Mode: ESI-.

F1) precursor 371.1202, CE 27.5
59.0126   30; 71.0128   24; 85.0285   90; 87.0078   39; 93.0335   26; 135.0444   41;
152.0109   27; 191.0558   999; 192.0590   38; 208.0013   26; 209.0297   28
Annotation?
Formula candidates: C14H19N4O8- 0.15. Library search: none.

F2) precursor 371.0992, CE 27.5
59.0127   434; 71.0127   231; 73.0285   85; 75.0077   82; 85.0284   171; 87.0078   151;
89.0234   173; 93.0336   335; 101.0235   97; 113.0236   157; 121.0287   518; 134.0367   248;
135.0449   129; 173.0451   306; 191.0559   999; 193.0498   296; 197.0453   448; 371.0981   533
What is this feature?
The ion is C16H19O10-.

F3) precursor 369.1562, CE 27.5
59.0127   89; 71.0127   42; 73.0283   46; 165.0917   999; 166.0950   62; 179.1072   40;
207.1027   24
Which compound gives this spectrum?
Formula candidates: C19H21N4O4- 0.17. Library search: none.

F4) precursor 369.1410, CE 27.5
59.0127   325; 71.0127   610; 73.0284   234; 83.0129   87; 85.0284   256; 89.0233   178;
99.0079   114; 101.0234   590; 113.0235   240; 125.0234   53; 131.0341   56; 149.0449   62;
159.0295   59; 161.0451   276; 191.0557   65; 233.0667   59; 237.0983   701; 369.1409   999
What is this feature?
Losses from the precursor: C5H8O4 to 237.0983. Formula candidates: C15H21N4O7- 0.10. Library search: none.

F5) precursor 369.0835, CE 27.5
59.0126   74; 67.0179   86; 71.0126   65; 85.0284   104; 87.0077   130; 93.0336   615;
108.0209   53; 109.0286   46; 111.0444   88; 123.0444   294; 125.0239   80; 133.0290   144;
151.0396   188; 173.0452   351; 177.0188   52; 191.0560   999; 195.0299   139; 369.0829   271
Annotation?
Low-mass fragments fit 108.0209 C4H2N3O-. Formula candidates: C9H17N6O8S- 0.15. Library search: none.

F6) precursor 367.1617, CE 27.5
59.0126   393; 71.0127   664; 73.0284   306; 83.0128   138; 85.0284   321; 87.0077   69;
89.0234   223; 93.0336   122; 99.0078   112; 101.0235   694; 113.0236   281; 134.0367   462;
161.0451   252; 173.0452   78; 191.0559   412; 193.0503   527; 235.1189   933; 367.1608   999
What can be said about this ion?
Losses from the precursor: C5H8O4 to 235.1189. Formula candidates: C16H23N4O6- 0.09. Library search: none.

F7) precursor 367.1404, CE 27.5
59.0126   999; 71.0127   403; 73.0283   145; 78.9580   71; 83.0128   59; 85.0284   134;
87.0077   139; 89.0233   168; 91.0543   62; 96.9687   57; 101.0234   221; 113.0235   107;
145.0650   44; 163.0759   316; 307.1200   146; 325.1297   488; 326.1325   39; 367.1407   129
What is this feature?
Tentative composition C18H23O8-.

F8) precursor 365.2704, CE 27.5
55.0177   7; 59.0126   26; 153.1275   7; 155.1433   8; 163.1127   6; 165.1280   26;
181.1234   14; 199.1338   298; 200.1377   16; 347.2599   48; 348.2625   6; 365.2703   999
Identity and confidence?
Losses from the precursor: H2O to 347.2599. Formula candidates: C22H37O4- 0.93. Under C22H37O4-: peaks explained: 347.2599 C22H35O3-, 199.1338 C11H19O3-, 181.1234 C11H17O2-, 165.1280 C11H17O-. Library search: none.

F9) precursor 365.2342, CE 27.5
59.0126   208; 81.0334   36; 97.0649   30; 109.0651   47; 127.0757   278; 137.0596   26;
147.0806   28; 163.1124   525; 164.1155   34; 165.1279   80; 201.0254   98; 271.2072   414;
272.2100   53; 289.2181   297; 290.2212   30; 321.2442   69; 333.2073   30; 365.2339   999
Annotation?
Tentative composition C21H33O5-. Confidence 0.83.
Annotated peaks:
  163.1124: C11H15O-
  165.1279: C11H17O-
  271.2072: C19H27O-
  289.2181: C19H29O2-
  321.2442: C20H33O3-
  333.2073: C20H29O4-
  365.2339: precursor

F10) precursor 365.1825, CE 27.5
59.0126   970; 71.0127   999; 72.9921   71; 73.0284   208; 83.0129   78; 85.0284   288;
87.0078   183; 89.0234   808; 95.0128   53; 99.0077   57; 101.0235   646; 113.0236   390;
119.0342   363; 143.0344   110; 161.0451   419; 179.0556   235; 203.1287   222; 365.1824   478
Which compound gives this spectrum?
Formula candidates: C17H25N4O5- 0.13. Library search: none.

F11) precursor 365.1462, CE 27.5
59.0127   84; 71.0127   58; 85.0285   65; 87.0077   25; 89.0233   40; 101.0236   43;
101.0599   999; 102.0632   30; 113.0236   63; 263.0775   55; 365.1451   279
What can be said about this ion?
Formula candidates: C16H21N4O6- 0.16. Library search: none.

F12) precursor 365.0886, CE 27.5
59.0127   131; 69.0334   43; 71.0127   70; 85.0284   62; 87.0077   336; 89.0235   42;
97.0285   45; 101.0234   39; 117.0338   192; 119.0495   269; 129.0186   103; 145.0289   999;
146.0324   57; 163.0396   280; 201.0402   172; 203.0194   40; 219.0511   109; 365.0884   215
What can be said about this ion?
Ion C17H17O9-, likely [M-H]- of C17H18O9; structure open. Confidence 0.81.
Annotated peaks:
  145.0289: C9H5O2-
  163.0396: C9H7O3-
  201.0402: C8H9O6-
  203.0194: C7H7O7-
  219.0511: C8H11O7-
  365.0884: precursor

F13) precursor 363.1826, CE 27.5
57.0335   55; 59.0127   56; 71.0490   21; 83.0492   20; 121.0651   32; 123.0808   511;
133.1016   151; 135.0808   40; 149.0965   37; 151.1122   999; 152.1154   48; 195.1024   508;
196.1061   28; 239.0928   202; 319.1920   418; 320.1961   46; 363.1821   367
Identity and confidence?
Formula candidates: C21H23N4O2- 0.21. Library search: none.

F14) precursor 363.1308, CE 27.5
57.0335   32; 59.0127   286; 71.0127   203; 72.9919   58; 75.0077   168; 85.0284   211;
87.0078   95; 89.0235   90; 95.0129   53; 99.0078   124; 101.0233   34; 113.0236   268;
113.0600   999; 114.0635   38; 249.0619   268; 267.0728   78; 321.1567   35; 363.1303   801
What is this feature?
Formula candidates: C16H19N4O6- 0.50. If right, neutral C16H20N4O6, [M-H]-. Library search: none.

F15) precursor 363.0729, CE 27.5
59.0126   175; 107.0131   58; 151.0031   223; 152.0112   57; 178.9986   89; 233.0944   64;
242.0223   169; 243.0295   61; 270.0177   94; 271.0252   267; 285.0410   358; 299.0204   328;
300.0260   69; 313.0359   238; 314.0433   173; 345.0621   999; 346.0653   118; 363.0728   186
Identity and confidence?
Ion C17H15O9-, likely [M-H]- of C17H16O9; structure open. Confidence 0.89.
Annotated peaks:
  285.0410: C15H9O6-
  313.0359: C16H9O7-
  314.0433: C16H10O7-•
  345.0621: C17H13O8-
  363.0728: precursor

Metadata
Study organism: Solidago canadensis
Acquired on: Q Exactive
Dataset: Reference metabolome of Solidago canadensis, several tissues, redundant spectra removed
